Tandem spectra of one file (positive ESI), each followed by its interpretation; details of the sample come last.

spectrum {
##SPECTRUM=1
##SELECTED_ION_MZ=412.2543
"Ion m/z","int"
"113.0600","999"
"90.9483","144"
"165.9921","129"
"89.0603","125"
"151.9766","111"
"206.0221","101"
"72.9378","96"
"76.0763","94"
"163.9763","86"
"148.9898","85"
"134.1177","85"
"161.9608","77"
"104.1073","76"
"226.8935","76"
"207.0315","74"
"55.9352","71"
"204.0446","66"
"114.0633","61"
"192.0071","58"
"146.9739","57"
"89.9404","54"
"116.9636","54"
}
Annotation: Fragments with one fitting formula: 134.1177 C6H16NO2+, 113.0600 C6H9O2+, 104.1073 C5H14NO+, 89.0603 C4H9O2+, 76.0763 C3H10NO+. No confident formula. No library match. tR 5.0 min.

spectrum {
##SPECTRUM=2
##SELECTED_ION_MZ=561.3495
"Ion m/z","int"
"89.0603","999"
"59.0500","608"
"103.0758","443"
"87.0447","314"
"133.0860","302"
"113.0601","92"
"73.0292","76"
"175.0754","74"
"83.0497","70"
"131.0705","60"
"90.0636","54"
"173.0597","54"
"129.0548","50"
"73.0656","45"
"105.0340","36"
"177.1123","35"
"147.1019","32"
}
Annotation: Fragments with one fitting formula: 131.0705 C6H11O3+, 113.0601 C6H9O2+, 103.0758 C5H11O2+, 89.0603 C4H9O2+, 87.0447 C4H7O2+, 83.0497 C5H7O+, 73.0292 C3H5O2+, 59.0500 C3H7O+. Commonly read as 89.0603 (polyethylene glycol unit), though other structures fit. No confident formula. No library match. tR 4.8 min.

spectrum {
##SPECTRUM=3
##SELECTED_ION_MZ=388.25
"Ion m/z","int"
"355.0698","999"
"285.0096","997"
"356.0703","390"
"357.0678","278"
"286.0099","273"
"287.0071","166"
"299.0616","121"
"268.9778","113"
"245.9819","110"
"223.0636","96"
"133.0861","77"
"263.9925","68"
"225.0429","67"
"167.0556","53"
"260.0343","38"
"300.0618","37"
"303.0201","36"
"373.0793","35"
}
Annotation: Reads as siloxane background ion. Estimated probability 0.95. tR 4.9 min.

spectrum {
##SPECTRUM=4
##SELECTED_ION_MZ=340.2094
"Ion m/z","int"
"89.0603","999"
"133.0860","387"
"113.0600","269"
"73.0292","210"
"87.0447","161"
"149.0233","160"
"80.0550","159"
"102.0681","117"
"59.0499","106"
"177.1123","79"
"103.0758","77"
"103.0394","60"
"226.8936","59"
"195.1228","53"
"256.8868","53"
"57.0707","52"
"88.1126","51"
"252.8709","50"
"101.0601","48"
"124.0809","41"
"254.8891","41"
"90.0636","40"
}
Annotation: Fragments with one fitting formula: 113.0600 C6H9O2+, 103.0758 C5H11O2+, 103.0394 C4H7O3+, 89.0603 C4H9O2+, 88.1126 C5H14N+, 87.0447 C4H7O2+, 73.0292 C3H5O2+, 59.0499 C3H7O+, 57.0707 C4H9+. Commonly read as 89.0603 (polyethylene glycol unit), though other structures fit. No confident formula. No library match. tR 4.8 min.

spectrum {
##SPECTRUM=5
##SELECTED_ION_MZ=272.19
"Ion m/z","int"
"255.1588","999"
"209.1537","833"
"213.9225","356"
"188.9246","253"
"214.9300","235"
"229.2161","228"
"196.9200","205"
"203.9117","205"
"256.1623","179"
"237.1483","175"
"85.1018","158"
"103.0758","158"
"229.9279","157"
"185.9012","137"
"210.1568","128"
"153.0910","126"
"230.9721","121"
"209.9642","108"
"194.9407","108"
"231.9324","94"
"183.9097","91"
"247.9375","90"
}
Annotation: Fragments with one fitting formula: 85.1018 C6H13+. No confident formula. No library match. tR 4.9 min.

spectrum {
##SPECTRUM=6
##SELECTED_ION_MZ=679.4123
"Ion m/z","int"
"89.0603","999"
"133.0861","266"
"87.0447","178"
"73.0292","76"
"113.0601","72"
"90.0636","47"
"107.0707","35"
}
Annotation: Fragments with one fitting formula: 133.0861 C6H13O3+, 113.0601 C6H9O2+, 89.0603 C4H9O2+, 87.0447 C4H7O2+, 73.0292 C3H5O2+. Commonly read as 133.0861 (polyethylene glycol unit), 89.0603 (polyethylene glycol unit), though other structures fit. No confident formula. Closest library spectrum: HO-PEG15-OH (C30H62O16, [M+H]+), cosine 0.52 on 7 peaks; too weak to name it. tR 4.9 min.

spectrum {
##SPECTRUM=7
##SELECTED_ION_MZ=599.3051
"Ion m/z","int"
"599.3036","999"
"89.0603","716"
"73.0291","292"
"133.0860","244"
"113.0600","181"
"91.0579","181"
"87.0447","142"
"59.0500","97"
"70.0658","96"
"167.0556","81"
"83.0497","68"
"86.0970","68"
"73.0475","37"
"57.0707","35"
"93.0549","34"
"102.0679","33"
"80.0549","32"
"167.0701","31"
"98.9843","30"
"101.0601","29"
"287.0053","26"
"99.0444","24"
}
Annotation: Fragments with one fitting formula: 113.0600 C6H9O2+, 89.0603 C4H9O2+, 87.0447 C4H7O2+, 86.0970 C5H12N+, 83.0497 C5H7O+, 73.0291 C3H5O2+, 70.0658 C4H8N+. Commonly read as 89.0603 (polyethylene glycol unit), though other structures fit. No confident formula. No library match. tR 4.9 min.

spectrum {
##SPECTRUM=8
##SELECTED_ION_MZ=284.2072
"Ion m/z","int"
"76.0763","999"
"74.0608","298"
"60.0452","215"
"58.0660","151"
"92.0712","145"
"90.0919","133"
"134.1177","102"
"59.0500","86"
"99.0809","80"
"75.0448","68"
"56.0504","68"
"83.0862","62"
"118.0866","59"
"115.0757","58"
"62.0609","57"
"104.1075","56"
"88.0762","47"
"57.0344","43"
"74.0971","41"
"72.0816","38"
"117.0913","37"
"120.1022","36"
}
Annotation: Fragments with one fitting formula: 134.1177 C6H16NO2+, 104.1075 C5H14NO+, 92.0712 C3H10NO2+, 90.0919 C4H12NO+, 83.0862 C6H11+, 76.0763 C3H10NO+, 75.0448 C3H7O2+, 74.0608 C3H8NO+, 62.0609 C2H8NO+, 60.0452 C2H6NO+, 59.0500 C3H7O+, 58.0660 C3H8N+. No confident formula. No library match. tR 5.0 min.

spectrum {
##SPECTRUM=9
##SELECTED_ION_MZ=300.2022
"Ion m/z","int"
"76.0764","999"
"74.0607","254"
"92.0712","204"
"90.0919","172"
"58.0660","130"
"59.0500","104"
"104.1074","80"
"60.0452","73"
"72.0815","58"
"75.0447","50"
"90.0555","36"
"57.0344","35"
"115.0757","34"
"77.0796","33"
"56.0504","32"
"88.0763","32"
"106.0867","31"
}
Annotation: Fragments with one fitting formula: 104.1074 C5H14NO+, 92.0712 C3H10NO2+, 90.0919 C4H12NO+, 76.0764 C3H10NO+, 74.0607 C3H8NO+, 72.0815 C4H10N+, 60.0452 C2H6NO+, 59.0500 C3H7O+, 58.0660 C3H8N+. No confident formula. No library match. tR 5.0 min.

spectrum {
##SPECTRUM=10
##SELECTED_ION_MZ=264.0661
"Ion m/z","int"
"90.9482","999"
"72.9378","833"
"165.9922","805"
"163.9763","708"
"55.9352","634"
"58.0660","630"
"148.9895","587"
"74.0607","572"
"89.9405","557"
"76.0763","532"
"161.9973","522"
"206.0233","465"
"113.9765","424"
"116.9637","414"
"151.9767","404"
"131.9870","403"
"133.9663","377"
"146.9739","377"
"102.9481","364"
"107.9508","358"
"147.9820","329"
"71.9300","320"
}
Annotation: Fragments with one fitting formula: 76.0763 C3H10NO+, 74.0607 C3H8NO+, 58.0660 C3H8N+. No confident formula. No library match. tR 5.0 min.

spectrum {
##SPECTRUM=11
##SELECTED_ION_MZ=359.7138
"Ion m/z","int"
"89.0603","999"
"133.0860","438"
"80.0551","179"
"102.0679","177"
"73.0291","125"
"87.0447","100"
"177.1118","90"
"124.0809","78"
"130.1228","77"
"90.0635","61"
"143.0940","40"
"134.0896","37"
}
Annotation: Fragments with one fitting formula: 130.1228 C7H16NO+, 89.0603 C4H9O2+, 87.0447 C4H7O2+, 73.0291 C3H5O2+. Commonly read as 89.0603 (polyethylene glycol unit), though other structures fit. No confident formula. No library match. tR 4.9 min.

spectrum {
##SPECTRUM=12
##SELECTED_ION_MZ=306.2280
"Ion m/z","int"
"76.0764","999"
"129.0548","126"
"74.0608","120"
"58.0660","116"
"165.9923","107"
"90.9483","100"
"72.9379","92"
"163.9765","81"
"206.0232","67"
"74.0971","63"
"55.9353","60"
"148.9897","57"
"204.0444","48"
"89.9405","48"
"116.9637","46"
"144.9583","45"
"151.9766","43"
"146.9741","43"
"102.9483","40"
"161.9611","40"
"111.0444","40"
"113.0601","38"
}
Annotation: Fragments with one fitting formula: 76.0764 C3H10NO+, 74.0971 C4H12N+, 74.0608 C3H8NO+, 58.0660 C3H8N+. No confident formula. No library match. tR 5.0 min.

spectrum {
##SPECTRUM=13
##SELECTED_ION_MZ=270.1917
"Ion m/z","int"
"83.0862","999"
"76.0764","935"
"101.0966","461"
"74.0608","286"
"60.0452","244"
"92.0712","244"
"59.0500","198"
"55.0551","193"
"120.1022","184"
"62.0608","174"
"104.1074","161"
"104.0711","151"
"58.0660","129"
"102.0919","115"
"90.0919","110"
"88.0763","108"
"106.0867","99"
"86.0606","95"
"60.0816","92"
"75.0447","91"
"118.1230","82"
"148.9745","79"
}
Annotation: Fragments with one fitting formula: 120.1022 C5H14NO2+, 118.1230 C6H16NO+, 106.0867 C4H12NO2+, 104.1074 C5H14NO+, 92.0712 C3H10NO2+, 90.0919 C4H12NO+, 76.0764 C3H10NO+, 62.0608 C2H8NO+, 60.0816 C3H10N+, 60.0452 C2H6NO+, 59.0500 C3H7O+, 58.0660 C3H8N+. Commonly read as 104.1074 (choline), though other structures fit. No confident formula. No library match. tR 5.0 min.

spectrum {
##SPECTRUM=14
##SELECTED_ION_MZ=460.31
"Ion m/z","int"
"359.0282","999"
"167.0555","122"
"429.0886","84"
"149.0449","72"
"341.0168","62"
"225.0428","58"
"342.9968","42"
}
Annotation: Reads as siloxane background ion. Estimated probability 0.95. tR 4.9 min.

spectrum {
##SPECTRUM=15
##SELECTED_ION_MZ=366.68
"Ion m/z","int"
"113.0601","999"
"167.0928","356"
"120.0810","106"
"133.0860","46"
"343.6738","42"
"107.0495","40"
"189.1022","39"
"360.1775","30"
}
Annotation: Fragments with one fitting formula: 120.0810 C8H10N+, 113.0601 C6H9O2+. No confident formula. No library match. tR 4.9 min.

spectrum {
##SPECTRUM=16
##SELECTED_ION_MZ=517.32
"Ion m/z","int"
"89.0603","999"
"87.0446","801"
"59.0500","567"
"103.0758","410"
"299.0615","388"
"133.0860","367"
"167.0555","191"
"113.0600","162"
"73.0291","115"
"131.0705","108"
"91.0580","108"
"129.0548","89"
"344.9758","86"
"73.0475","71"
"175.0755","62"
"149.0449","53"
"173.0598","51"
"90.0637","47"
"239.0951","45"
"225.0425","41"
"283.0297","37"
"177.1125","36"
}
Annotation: Fragments with one fitting formula: 149.0449 C5H9O5+, 131.0705 C6H11O3+, 129.0548 C6H9O3+, 113.0600 C6H9O2+, 103.0758 C5H11O2+, 89.0603 C4H9O2+, 87.0446 C4H7O2+, 73.0291 C3H5O2+, 59.0500 C3H7O+. Commonly read as 89.0603 (polyethylene glycol unit), though other structures fit. No confident formula. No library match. tR 4.8 min.

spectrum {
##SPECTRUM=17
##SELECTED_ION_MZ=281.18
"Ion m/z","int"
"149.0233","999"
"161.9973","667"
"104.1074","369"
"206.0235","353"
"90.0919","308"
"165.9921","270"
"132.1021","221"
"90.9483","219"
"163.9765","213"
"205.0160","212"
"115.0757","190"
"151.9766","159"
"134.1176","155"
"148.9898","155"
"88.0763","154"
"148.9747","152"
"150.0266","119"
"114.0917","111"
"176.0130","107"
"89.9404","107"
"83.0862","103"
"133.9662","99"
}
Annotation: Fragments with one fitting formula: 83.0862 C6H11+. No confident formula. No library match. tR 5.0 min.

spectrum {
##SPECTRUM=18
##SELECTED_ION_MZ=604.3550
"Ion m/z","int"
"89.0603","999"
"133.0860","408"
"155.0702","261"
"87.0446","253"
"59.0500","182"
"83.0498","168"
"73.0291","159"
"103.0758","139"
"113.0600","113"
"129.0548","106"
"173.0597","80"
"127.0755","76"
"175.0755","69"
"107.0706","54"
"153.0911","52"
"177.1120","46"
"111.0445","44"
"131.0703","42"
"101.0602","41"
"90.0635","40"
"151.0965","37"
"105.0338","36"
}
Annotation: Fragments with one fitting formula: 129.0548 C6H9O3+, 127.0755 C7H11O2+, 113.0600 C6H9O2+, 107.0706 C4H11O3+, 103.0758 C5H11O2+, 89.0603 C4H9O2+, 87.0446 C4H7O2+, 83.0498 C5H7O+, 73.0291 C3H5O2+, 59.0500 C3H7O+. Commonly read as 89.0603 (polyethylene glycol unit), though other structures fit. No confident formula. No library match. tR 4.9 min.

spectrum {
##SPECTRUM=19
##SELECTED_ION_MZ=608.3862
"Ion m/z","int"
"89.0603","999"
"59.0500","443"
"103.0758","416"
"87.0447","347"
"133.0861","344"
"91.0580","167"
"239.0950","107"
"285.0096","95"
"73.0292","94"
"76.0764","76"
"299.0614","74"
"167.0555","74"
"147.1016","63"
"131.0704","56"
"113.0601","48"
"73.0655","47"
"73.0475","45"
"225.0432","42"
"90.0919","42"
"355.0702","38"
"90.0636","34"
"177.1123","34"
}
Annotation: Fragments with one fitting formula: 133.0861 C6H13O3+, 131.0704 C6H11O3+, 103.0758 C5H11O2+, 89.0603 C4H9O2+, 87.0447 C4H7O2+, 76.0764 C3H10NO+, 73.0292 C3H5O2+, 59.0500 C3H7O+. Commonly read as 133.0861 (polyethylene glycol unit), 89.0603 (polyethylene glycol unit), though other structures fit. No confident formula. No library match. tR 4.9 min.

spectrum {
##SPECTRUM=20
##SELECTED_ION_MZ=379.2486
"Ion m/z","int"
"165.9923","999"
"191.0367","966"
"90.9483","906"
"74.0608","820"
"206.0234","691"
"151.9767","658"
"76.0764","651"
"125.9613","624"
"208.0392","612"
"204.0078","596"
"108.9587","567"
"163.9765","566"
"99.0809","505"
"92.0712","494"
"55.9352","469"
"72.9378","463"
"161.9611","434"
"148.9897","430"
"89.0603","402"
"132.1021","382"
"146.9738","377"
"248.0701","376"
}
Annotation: Fragments with one fitting formula: 132.1021 C6H14NO2+, 99.0809 C6H11O+, 92.0712 C3H10NO2+, 89.0603 C4H9O2+, 76.0764 C3H10NO+, 74.0608 C3H8NO+. Commonly read as 89.0603 (polyethylene glycol unit), though other structures fit. No confident formula. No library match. tR 5.0 min.

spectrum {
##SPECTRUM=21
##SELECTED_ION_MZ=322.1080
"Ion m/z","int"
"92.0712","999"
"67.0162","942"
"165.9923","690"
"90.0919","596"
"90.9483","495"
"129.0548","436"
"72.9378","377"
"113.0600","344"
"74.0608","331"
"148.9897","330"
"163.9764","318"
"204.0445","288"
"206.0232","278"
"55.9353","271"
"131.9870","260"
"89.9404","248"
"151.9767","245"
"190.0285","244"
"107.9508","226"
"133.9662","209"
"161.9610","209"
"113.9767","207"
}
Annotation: Fragments with one fitting formula: 129.0548 C6H9O3+, 113.0600 C6H9O2+, 92.0712 C3H10NO2+, 90.0919 C4H12NO+, 74.0608 C3H8NO+. No confident formula. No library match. tR 5.0 min.

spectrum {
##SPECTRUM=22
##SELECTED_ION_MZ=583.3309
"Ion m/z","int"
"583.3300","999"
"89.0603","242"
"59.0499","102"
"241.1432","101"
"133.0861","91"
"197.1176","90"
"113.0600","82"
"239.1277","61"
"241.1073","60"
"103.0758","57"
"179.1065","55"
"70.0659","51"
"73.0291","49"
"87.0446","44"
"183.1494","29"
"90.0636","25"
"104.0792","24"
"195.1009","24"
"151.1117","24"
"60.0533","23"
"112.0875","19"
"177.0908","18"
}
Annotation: Fragments with one fitting formula: 113.0600 C6H9O2+, 112.0875 C5H10N3+, 103.0758 C5H11O2+, 89.0603 C4H9O2+, 87.0446 C4H7O2+, 73.0291 C3H5O2+, 70.0659 C4H8N+, 59.0499 C3H7O+. Commonly read as 89.0603 (polyethylene glycol unit), 70.0659 (proline immonium), though other structures fit. No confident formula. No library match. tR 4.9 min.

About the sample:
Species: Theonella swinhoei
Instrument: Q Exactive
Preparation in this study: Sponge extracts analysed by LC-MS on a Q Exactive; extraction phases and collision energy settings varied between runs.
Data set: Theonella swinhoei (white chemotype)
Accession: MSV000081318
